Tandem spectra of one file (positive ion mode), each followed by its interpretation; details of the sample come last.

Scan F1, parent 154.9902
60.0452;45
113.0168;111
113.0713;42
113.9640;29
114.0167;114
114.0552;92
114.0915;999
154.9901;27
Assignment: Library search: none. Formula: undetermined. Observed at 12.5 min.

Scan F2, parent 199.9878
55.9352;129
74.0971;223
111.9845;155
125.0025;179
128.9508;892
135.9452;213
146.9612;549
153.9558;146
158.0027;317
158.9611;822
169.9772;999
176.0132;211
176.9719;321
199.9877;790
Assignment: Probably not a sample metabolite as such: iron adduct ion, FeC5H8N2O3+. Observed at 12.6 min.

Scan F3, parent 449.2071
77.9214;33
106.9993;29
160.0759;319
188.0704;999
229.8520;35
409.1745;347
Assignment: Ion formula probably C26H29N2O5+. Observed at 12.6 min.
Assigned peaks: m/z 160.0759 C10H10NO+ | m/z 188.0704 C11H10NO2+ | m/z 409.1745 C23H25N2O5+
Candidates for C26H28N2O5 [M+H]+, with the chance of each: COc1cc(C)c2[nH]ccc2c1C(=O)N1CCC(O)(C2CC2)CC1c1ccc(C(=O)O)cc1 (11%) | not listed (89%)

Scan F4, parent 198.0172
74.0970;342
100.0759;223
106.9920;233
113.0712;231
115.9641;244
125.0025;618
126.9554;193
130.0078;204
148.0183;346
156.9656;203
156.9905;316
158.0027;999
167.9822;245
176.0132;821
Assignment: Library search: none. Formula: undetermined. Observed at 12.5 min.

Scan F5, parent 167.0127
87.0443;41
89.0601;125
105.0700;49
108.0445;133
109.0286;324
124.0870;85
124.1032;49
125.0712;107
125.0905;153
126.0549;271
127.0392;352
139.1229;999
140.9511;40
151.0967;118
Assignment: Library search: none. Formula: undetermined. Observed at 12.5 min.

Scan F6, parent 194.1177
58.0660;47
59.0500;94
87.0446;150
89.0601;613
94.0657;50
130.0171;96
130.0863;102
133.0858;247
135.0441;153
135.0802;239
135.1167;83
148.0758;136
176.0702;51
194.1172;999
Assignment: Ion C11H16NO2+, likely [M+H]+ of C11H15NO2; structure open. Observed at 12.6 min.
Assigned peaks: m/z 58.0660 C3H8N+ | m/z 59.0500 C3H7O+ | m/z 87.0446 C4H7O2+ | m/z 94.0657 C6H8N+ | m/z 130.0863 C6H12NO2+ | m/z 135.0441 C8H7O2+ | m/z 135.0802 C9H11O+ | m/z 135.1167 C10H15+ | m/z 148.0758 C9H10NO+ | m/z 194.1172 precursor

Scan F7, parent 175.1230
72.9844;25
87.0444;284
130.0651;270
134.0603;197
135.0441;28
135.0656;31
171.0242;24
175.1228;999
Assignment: Ion formula C11H15N2+; adduct and structure open. Observed at 12.5 min.

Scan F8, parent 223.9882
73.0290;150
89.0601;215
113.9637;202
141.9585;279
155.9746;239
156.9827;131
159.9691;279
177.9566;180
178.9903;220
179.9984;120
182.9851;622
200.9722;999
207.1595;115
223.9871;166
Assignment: Reads as inorganic or metal-containing ion. Observed at 12.5 min.

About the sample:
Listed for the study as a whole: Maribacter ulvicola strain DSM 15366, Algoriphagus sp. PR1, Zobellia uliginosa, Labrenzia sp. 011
Sample: extract: SPE with methanol steps (20, 50, 100%); medium: marine broth
Dataset: SPE extracts of four marine bacteria cultured in marine broth
Accession: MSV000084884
